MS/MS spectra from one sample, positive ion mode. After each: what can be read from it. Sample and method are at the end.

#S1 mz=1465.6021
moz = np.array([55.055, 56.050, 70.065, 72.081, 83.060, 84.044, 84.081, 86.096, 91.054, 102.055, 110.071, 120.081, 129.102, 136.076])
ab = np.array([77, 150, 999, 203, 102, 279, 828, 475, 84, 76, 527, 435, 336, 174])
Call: Low-mass fragments fit 136.076 C8H10NO+, 129.102 C6H13N2O+, 120.081 C8H10N+, 110.071 C5H8N3+, 102.055 C4H8NO2+, 91.054 C7H7+, 86.096 C5H12N+, 84.081 C5H10N+, 84.044 C4H6NO+, 83.060 C4H7N2+, 72.081 C4H10N+, 70.065 C4H8N+, 56.050 C3H6N+, 55.055 C4H7+. Commonly read as 136.076 (tyrosine immonium), 120.081 (phenylalanine immonium), 110.071 (histidine immonium), though other structures fit. No confident formula. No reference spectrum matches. Observed at 5.3 min.

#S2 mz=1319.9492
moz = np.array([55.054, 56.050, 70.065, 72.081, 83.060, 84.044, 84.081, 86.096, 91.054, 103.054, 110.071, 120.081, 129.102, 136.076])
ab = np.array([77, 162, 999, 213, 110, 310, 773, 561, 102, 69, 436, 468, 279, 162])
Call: Low-mass fragments fit 136.076 C8H10NO+, 129.102 C6H13N2O+, 120.081 C8H10N+, 110.071 C5H8N3+, 103.054 C8H7+, 91.054 C7H7+, 86.096 C5H12N+, 84.081 C5H10N+, 84.044 C4H6NO+, 83.060 C4H7N2+, 72.081 C4H10N+, 70.065 C4H8N+, 56.050 C3H6N+, 55.054 C4H7+. Commonly read as 136.076 (tyrosine immonium), 120.081 (phenylalanine immonium), 110.071 (histidine immonium), though other structures fit. No confident formula. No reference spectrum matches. Observed at 5.3 min.

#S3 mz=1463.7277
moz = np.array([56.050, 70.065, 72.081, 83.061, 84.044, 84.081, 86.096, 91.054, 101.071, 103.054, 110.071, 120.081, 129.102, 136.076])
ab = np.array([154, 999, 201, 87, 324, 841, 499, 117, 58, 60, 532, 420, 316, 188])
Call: Low-mass fragments fit 136.076 C8H10NO+, 129.102 C6H13N2O+, 120.081 C8H10N+, 110.071 C5H8N3+, 103.054 C8H7+, 101.071 C4H9N2O+, 91.054 C7H7+, 86.096 C5H12N+, 84.081 C5H10N+, 84.044 C4H6NO+, 83.061 C4H7N2+, 72.081 C4H10N+, 70.065 C4H8N+, 56.050 C3H6N+. Commonly read as 136.076 (tyrosine immonium), 120.081 (phenylalanine immonium), 110.071 (histidine immonium), though other structures fit. No confident formula. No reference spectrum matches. Observed at 5.3 min.

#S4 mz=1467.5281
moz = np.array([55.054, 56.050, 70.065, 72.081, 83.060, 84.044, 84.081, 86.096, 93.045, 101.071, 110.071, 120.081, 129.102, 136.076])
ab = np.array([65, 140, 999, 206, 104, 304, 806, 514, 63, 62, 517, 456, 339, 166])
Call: Low-mass fragments fit 136.076 C8H10NO+, 129.102 C6H13N2O+, 120.081 C8H10N+, 110.071 C5H8N3+, 101.071 C4H9N2O+, 93.045 C5H5N2+, 86.096 C5H12N+, 84.081 C5H10N+, 84.044 C4H6NO+, 83.060 C4H7N2+, 72.081 C4H10N+, 70.065 C4H8N+, 56.050 C3H6N+, 55.054 C4H7+. Commonly read as 136.076 (tyrosine immonium), 120.081 (phenylalanine immonium), 110.071 (histidine immonium), though other structures fit. No confident formula. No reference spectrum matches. Observed at 5.3 min.

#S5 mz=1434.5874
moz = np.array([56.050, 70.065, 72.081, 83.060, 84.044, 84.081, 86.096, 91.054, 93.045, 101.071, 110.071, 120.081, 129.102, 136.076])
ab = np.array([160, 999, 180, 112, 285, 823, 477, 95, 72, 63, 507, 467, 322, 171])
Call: Low-mass fragments fit 136.076 C8H10NO+, 129.102 C6H13N2O+, 120.081 C8H10N+, 110.071 C5H8N3+, 101.071 C4H9N2O+, 93.045 C5H5N2+, 91.054 C7H7+, 86.096 C5H12N+, 84.081 C5H10N+, 84.044 C4H6NO+, 83.060 C4H7N2+, 72.081 C4H10N+, 70.065 C4H8N+, 56.050 C3H6N+. Commonly read as 136.076 (tyrosine immonium), 120.081 (phenylalanine immonium), 110.071 (histidine immonium), though other structures fit. No confident formula. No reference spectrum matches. Observed at 5.3 min.

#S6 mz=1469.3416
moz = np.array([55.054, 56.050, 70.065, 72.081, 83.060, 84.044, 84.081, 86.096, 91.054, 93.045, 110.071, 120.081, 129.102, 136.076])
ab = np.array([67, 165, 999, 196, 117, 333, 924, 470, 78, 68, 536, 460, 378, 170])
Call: Low-mass fragments fit 136.076 C8H10NO+, 129.102 C6H13N2O+, 120.081 C8H10N+, 110.071 C5H8N3+, 93.045 C5H5N2+, 91.054 C7H7+, 86.096 C5H12N+, 84.081 C5H10N+, 84.044 C4H6NO+, 83.060 C4H7N2+, 72.081 C4H10N+, 70.065 C4H8N+, 56.050 C3H6N+, 55.054 C4H7+. Commonly read as 136.076 (tyrosine immonium), 120.081 (phenylalanine immonium), 110.071 (histidine immonium), though other structures fit. No confident formula. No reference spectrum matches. Observed at 5.3 min.

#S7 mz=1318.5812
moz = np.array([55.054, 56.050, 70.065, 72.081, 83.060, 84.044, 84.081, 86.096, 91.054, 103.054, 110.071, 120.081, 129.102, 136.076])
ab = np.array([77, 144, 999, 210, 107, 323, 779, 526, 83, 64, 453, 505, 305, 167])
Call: Low-mass fragments fit 136.076 C8H10NO+, 129.102 C6H13N2O+, 120.081 C8H10N+, 110.071 C5H8N3+, 103.054 C8H7+, 91.054 C7H7+, 86.096 C5H12N+, 84.081 C5H10N+, 84.044 C4H6NO+, 83.060 C4H7N2+, 72.081 C4H10N+, 70.065 C4H8N+, 56.050 C3H6N+, 55.054 C4H7+. Commonly read as 136.076 (tyrosine immonium), 120.081 (phenylalanine immonium), 110.071 (histidine immonium), though other structures fit. No confident formula. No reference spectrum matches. Observed at 5.4 min.

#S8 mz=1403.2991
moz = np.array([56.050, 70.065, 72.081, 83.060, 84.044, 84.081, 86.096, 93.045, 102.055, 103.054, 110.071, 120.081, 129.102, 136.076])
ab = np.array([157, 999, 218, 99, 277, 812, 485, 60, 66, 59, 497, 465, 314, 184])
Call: Low-mass fragments fit 136.076 C8H10NO+, 129.102 C6H13N2O+, 120.081 C8H10N+, 110.071 C5H8N3+, 103.054 C8H7+, 102.055 C4H8NO2+, 93.045 C5H5N2+, 86.096 C5H12N+, 84.081 C5H10N+, 84.044 C4H6NO+, 83.060 C4H7N2+, 72.081 C4H10N+, 70.065 C4H8N+, 56.050 C3H6N+. Commonly read as 136.076 (tyrosine immonium), 120.081 (phenylalanine immonium), 110.071 (histidine immonium), though other structures fit. No confident formula. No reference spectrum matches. Observed at 5.4 min.

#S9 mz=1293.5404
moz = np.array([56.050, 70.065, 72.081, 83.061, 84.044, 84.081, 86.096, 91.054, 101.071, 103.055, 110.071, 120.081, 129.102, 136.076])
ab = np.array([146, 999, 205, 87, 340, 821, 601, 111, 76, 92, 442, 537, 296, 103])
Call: Low-mass fragments fit 129.102 C6H13N2O+, 120.081 C8H10N+, 110.071 C5H8N3+, 103.055 C8H7+, 101.071 C4H9N2O+, 91.054 C7H7+, 86.096 C5H12N+, 84.081 C5H10N+, 84.044 C4H6NO+, 83.061 C4H7N2+, 72.081 C4H10N+, 70.065 C4H8N+, 56.050 C3H6N+. Commonly read as 120.081 (phenylalanine immonium), 110.071 (histidine immonium), 86.096 (leucine or isoleucine immonium), though other structures fit. No confident formula. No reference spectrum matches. Observed at 5.4 min.

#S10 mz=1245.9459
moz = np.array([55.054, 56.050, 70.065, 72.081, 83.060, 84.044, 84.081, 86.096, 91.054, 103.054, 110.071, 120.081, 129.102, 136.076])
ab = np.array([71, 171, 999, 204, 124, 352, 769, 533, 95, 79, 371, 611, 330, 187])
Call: Low-mass fragments fit 136.076 C8H10NO+, 129.102 C6H13N2O+, 120.081 C8H10N+, 110.071 C5H8N3+, 103.054 C8H7+, 91.054 C7H7+, 86.096 C5H12N+, 84.081 C5H10N+, 84.044 C4H6NO+, 83.060 C4H7N2+, 72.081 C4H10N+, 70.065 C4H8N+, 56.050 C3H6N+, 55.054 C4H7+. Commonly read as 136.076 (tyrosine immonium), 120.081 (phenylalanine immonium), 110.071 (histidine immonium), though other structures fit. No confident formula. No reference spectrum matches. Observed at 5.4 min.

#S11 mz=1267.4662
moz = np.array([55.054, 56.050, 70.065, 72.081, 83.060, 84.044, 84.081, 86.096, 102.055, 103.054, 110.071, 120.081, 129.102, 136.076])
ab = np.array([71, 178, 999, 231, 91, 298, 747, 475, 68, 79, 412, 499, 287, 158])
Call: Low-mass fragments fit 136.076 C8H10NO+, 129.102 C6H13N2O+, 120.081 C8H10N+, 110.071 C5H8N3+, 103.054 C8H7+, 102.055 C4H8NO2+, 86.096 C5H12N+, 84.081 C5H10N+, 84.044 C4H6NO+, 83.060 C4H7N2+, 72.081 C4H10N+, 70.065 C4H8N+, 56.050 C3H6N+, 55.054 C4H7+. Commonly read as 136.076 (tyrosine immonium), 120.081 (phenylalanine immonium), 110.071 (histidine immonium), though other structures fit. No confident formula. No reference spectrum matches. Observed at 5.4 min.

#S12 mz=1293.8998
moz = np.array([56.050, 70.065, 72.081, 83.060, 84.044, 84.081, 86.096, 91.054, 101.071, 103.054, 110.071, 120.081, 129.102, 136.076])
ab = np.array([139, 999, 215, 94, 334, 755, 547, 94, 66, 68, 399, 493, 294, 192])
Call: Low-mass fragments fit 136.076 C8H10NO+, 129.102 C6H13N2O+, 120.081 C8H10N+, 110.071 C5H8N3+, 103.054 C8H7+, 101.071 C4H9N2O+, 91.054 C7H7+, 86.096 C5H12N+, 84.081 C5H10N+, 84.044 C4H6NO+, 83.060 C4H7N2+, 72.081 C4H10N+, 70.065 C4H8N+, 56.050 C3H6N+. Commonly read as 136.076 (tyrosine immonium), 120.081 (phenylalanine immonium), 110.071 (histidine immonium), though other structures fit. No confident formula. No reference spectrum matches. Observed at 5.4 min.

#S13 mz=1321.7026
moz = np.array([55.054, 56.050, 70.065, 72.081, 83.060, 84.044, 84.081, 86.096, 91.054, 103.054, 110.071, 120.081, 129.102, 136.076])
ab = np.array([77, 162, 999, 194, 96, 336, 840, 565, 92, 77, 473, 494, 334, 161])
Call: Low-mass fragments fit 136.076 C8H10NO+, 129.102 C6H13N2O+, 120.081 C8H10N+, 110.071 C5H8N3+, 103.054 C8H7+, 91.054 C7H7+, 86.096 C5H12N+, 84.081 C5H10N+, 84.044 C4H6NO+, 83.060 C4H7N2+, 72.081 C4H10N+, 70.065 C4H8N+, 56.050 C3H6N+, 55.054 C4H7+. Commonly read as 136.076 (tyrosine immonium), 120.081 (phenylalanine immonium), 110.071 (histidine immonium), though other structures fit. No confident formula. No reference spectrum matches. Observed at 5.4 min.

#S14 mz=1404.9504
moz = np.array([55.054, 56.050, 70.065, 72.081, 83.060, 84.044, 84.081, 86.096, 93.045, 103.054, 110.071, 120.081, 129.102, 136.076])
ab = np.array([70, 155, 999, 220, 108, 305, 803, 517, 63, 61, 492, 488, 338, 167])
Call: Low-mass fragments fit 136.076 C8H10NO+, 129.102 C6H13N2O+, 120.081 C8H10N+, 110.071 C5H8N3+, 103.054 C8H7+, 93.045 C5H5N2+, 86.096 C5H12N+, 84.081 C5H10N+, 84.044 C4H6NO+, 83.060 C4H7N2+, 72.081 C4H10N+, 70.065 C4H8N+, 56.050 C3H6N+, 55.054 C4H7+. Commonly read as 136.076 (tyrosine immonium), 120.081 (phenylalanine immonium), 110.071 (histidine immonium), though other structures fit. No confident formula. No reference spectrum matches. Observed at 5.4 min.

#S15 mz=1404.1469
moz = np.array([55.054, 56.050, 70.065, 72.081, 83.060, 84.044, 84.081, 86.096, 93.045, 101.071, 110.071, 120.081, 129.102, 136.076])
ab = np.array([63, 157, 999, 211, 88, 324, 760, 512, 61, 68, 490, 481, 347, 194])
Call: Low-mass fragments fit 136.076 C8H10NO+, 129.102 C6H13N2O+, 120.081 C8H10N+, 110.071 C5H8N3+, 101.071 C4H9N2O+, 93.045 C5H5N2+, 86.096 C5H12N+, 84.081 C5H10N+, 84.044 C4H6NO+, 83.060 C4H7N2+, 72.081 C4H10N+, 70.065 C4H8N+, 56.050 C3H6N+, 55.054 C4H7+. Commonly read as 136.076 (tyrosine immonium), 120.081 (phenylalanine immonium), 110.071 (histidine immonium), though other structures fit. No confident formula. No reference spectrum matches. Observed at 5.4 min.

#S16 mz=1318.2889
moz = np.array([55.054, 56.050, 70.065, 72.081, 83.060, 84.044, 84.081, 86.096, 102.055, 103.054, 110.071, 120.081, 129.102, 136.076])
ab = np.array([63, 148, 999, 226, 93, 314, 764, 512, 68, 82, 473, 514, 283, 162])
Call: Low-mass fragments fit 136.076 C8H10NO+, 129.102 C6H13N2O+, 120.081 C8H10N+, 110.071 C5H8N3+, 103.054 C8H7+, 102.055 C4H8NO2+, 86.096 C5H12N+, 84.081 C5H10N+, 84.044 C4H6NO+, 83.060 C4H7N2+, 72.081 C4H10N+, 70.065 C4H8N+, 56.050 C3H6N+, 55.054 C4H7+. Commonly read as 136.076 (tyrosine immonium), 120.081 (phenylalanine immonium), 110.071 (histidine immonium), though other structures fit. No confident formula. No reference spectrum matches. Observed at 5.5 min.

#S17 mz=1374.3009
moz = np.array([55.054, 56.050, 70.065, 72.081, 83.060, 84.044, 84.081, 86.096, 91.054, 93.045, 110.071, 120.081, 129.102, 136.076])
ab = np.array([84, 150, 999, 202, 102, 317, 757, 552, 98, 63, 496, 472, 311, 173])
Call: Low-mass fragments fit 136.076 C8H10NO+, 129.102 C6H13N2O+, 120.081 C8H10N+, 110.071 C5H8N3+, 93.045 C5H5N2+, 91.054 C7H7+, 86.096 C5H12N+, 84.081 C5H10N+, 84.044 C4H6NO+, 83.060 C4H7N2+, 72.081 C4H10N+, 70.065 C4H8N+, 56.050 C3H6N+, 55.054 C4H7+. Commonly read as 136.076 (tyrosine immonium), 120.081 (phenylalanine immonium), 110.071 (histidine immonium), though other structures fit. No confident formula. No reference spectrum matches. Observed at 5.5 min.

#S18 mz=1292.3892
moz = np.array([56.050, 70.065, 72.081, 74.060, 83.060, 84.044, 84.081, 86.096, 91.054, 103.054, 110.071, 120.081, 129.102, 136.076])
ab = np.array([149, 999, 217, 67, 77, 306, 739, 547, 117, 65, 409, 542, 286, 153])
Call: Low-mass fragments fit 136.076 C8H10NO+, 129.102 C6H13N2O+, 120.081 C8H10N+, 110.071 C5H8N3+, 103.054 C8H7+, 91.054 C7H7+, 86.096 C5H12N+, 84.081 C5H10N+, 84.044 C4H6NO+, 83.060 C4H7N2+, 74.060 C3H8NO+, 72.081 C4H10N+, 70.065 C4H8N+, 56.050 C3H6N+. Commonly read as 136.076 (tyrosine immonium), 120.081 (phenylalanine immonium), 110.071 (histidine immonium), though other structures fit. No confident formula. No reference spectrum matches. Observed at 5.5 min.

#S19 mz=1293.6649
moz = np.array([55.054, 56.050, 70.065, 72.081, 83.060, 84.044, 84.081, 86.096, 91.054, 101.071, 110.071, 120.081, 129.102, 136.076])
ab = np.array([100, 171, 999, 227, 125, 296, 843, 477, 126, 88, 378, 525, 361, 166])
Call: Low-mass fragments fit 129.102 C6H13N2O+, 120.081 C8H10N+, 110.071 C5H8N3+, 101.071 C4H9N2O+, 91.054 C7H7+, 86.096 C5H12N+, 84.081 C5H10N+, 84.044 C4H6NO+, 83.060 C4H7N2+, 72.081 C4H10N+, 70.065 C4H8N+, 56.050 C3H6N+, 55.054 C4H7+. Commonly read as 120.081 (phenylalanine immonium), 110.071 (histidine immonium), 86.096 (leucine or isoleucine immonium), though other structures fit. No confident formula. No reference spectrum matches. Observed at 5.5 min.

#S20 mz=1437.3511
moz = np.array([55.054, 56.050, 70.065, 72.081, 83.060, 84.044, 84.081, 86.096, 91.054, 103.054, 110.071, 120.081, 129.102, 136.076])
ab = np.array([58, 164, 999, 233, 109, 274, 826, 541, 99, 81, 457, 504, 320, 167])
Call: Low-mass fragments fit 136.076 C8H10NO+, 129.102 C6H13N2O+, 120.081 C8H10N+, 110.071 C5H8N3+, 103.054 C8H7+, 91.054 C7H7+, 86.096 C5H12N+, 84.081 C5H10N+, 84.044 C4H6NO+, 83.060 C4H7N2+, 72.081 C4H10N+, 70.065 C4H8N+, 56.050 C3H6N+, 55.054 C4H7+. Commonly read as 136.076 (tyrosine immonium), 120.081 (phenylalanine immonium), 110.071 (histidine immonium), though other structures fit. No confident formula. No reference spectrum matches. Observed at 5.5 min.

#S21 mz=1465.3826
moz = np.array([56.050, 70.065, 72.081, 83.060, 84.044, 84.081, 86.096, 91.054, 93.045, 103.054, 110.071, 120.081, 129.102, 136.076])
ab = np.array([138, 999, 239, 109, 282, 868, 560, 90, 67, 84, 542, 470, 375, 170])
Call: Low-mass fragments fit 136.076 C8H10NO+, 129.102 C6H13N2O+, 120.081 C8H10N+, 110.071 C5H8N3+, 103.054 C8H7+, 93.045 C5H5N2+, 91.054 C7H7+, 86.096 C5H12N+, 84.081 C5H10N+, 84.044 C4H6NO+, 83.060 C4H7N2+, 72.081 C4H10N+, 70.065 C4H8N+, 56.050 C3H6N+. Commonly read as 136.076 (tyrosine immonium), 120.081 (phenylalanine immonium), 110.071 (histidine immonium), though other structures fit. No confident formula. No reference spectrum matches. Observed at 5.5 min.

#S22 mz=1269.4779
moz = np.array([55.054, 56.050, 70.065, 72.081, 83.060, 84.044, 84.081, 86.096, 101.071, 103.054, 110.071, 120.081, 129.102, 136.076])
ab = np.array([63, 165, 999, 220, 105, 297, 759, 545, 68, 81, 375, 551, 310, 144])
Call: Low-mass fragments fit 136.076 C8H10NO+, 129.102 C6H13N2O+, 120.081 C8H10N+, 110.071 C5H8N3+, 103.054 C8H7+, 101.071 C4H9N2O+, 86.096 C5H12N+, 84.081 C5H10N+, 84.044 C4H6NO+, 83.060 C4H7N2+, 72.081 C4H10N+, 70.065 C4H8N+, 56.050 C3H6N+, 55.054 C4H7+. Commonly read as 120.081 (phenylalanine immonium), 110.071 (histidine immonium), 86.096 (leucine or isoleucine immonium), though other structures fit. No confident formula. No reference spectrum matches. Observed at 5.5 min.

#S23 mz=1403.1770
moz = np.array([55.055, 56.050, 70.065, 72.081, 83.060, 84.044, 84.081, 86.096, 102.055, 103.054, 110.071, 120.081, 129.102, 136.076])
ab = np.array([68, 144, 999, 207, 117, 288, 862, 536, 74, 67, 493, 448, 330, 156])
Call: Low-mass fragments fit 136.076 C8H10NO+, 129.102 C6H13N2O+, 120.081 C8H10N+, 110.071 C5H8N3+, 103.054 C8H7+, 102.055 C4H8NO2+, 86.096 C5H12N+, 84.081 C5H10N+, 84.044 C4H6NO+, 83.060 C4H7N2+, 72.081 C4H10N+, 70.065 C4H8N+, 56.050 C3H6N+, 55.055 C4H7+. Commonly read as 136.076 (tyrosine immonium), 120.081 (phenylalanine immonium), 110.071 (histidine immonium), though other structures fit. No confident formula. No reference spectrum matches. Observed at 5.5 min.

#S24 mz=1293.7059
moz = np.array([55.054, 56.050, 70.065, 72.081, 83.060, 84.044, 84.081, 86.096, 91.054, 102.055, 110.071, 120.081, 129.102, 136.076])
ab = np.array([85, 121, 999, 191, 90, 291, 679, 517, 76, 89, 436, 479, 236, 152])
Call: Low-mass fragments fit 136.076 C8H10NO+, 129.102 C6H13N2O+, 120.081 C8H10N+, 110.071 C5H8N3+, 102.055 C4H8NO2+, 91.054 C7H7+, 86.096 C5H12N+, 84.081 C5H10N+, 84.044 C4H6NO+, 83.060 C4H7N2+, 72.081 C4H10N+, 70.065 C4H8N+, 56.050 C3H6N+, 55.054 C4H7+. Commonly read as 136.076 (tyrosine immonium), 120.081 (phenylalanine immonium), 110.071 (histidine immonium), though other structures fit. No confident formula. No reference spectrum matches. Observed at 5.6 min.

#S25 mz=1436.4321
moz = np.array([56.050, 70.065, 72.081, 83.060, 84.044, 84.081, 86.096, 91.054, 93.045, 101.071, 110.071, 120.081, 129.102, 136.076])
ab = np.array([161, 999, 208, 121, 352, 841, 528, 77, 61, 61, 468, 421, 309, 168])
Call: Low-mass fragments fit 136.076 C8H10NO+, 129.102 C6H13N2O+, 120.081 C8H10N+, 110.071 C5H8N3+, 101.071 C4H9N2O+, 93.045 C5H5N2+, 91.054 C7H7+, 86.096 C5H12N+, 84.081 C5H10N+, 84.044 C4H6NO+, 83.060 C4H7N2+, 72.081 C4H10N+, 70.065 C4H8N+, 56.050 C3H6N+. Commonly read as 136.076 (tyrosine immonium), 120.081 (phenylalanine immonium), 110.071 (histidine immonium), though other structures fit. No confident formula. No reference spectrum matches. Observed at 5.6 min.

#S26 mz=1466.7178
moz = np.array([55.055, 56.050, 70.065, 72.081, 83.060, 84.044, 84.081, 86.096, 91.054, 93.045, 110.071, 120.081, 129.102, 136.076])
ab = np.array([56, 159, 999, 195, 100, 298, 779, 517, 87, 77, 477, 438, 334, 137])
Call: Low-mass fragments fit 136.076 C8H10NO+, 129.102 C6H13N2O+, 120.081 C8H10N+, 110.071 C5H8N3+, 93.045 C5H5N2+, 91.054 C7H7+, 86.096 C5H12N+, 84.081 C5H10N+, 84.044 C4H6NO+, 83.060 C4H7N2+, 72.081 C4H10N+, 70.065 C4H8N+, 56.050 C3H6N+, 55.055 C4H7+. Commonly read as 120.081 (phenylalanine immonium), 110.071 (histidine immonium), 86.096 (leucine or isoleucine immonium), though other structures fit. No confident formula. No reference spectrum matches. Observed at 5.6 min.

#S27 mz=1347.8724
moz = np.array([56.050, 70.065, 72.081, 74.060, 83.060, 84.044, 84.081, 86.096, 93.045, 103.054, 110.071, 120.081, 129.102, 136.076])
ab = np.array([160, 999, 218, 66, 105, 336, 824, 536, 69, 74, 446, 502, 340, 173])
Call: Low-mass fragments fit 136.076 C8H10NO+, 129.102 C6H13N2O+, 120.081 C8H10N+, 110.071 C5H8N3+, 103.054 C8H7+, 93.045 C5H5N2+, 86.096 C5H12N+, 84.081 C5H10N+, 84.044 C4H6NO+, 83.060 C4H7N2+, 74.060 C3H8NO+, 72.081 C4H10N+, 70.065 C4H8N+, 56.050 C3H6N+. Commonly read as 136.076 (tyrosine immonium), 120.081 (phenylalanine immonium), 110.071 (histidine immonium), though other structures fit. No confident formula. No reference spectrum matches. Observed at 5.6 min.

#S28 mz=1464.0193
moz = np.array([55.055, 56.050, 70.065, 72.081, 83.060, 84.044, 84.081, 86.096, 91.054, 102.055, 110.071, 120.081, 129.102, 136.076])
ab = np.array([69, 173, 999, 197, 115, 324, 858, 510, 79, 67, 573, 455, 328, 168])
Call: Low-mass fragments fit 136.076 C8H10NO+, 129.102 C6H13N2O+, 120.081 C8H10N+, 110.071 C5H8N3+, 102.055 C4H8NO2+, 91.054 C7H7+, 86.096 C5H12N+, 84.081 C5H10N+, 84.044 C4H6NO+, 83.060 C4H7N2+, 72.081 C4H10N+, 70.065 C4H8N+, 56.050 C3H6N+, 55.055 C4H7+. Commonly read as 136.076 (tyrosine immonium), 120.081 (phenylalanine immonium), 110.071 (histidine immonium), though other structures fit. No confident formula. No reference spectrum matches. Observed at 5.6 min.

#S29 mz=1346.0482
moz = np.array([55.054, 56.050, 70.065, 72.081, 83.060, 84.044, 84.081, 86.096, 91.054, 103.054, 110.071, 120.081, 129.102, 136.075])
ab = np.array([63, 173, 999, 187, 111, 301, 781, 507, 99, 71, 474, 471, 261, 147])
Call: Low-mass fragments fit 136.075 C8H10NO+, 129.102 C6H13N2O+, 120.081 C8H10N+, 110.071 C5H8N3+, 103.054 C8H7+, 91.054 C7H7+, 86.096 C5H12N+, 84.081 C5H10N+, 84.044 C4H6NO+, 83.060 C4H7N2+, 72.081 C4H10N+, 70.065 C4H8N+, 56.050 C3H6N+, 55.054 C4H7+. Commonly read as 120.081 (phenylalanine immonium), 110.071 (histidine immonium), 86.096 (leucine or isoleucine immonium), though other structures fit. No confident formula. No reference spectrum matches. Observed at 5.6 min.

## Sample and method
Source: Mus musculus
Instrument: Q Exactive
Study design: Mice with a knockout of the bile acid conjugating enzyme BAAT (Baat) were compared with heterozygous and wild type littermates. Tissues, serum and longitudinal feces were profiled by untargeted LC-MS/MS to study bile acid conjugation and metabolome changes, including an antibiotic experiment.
Material: blood serum
Extract: 70% methanol
Project: BAAT knockout mouse metabolome
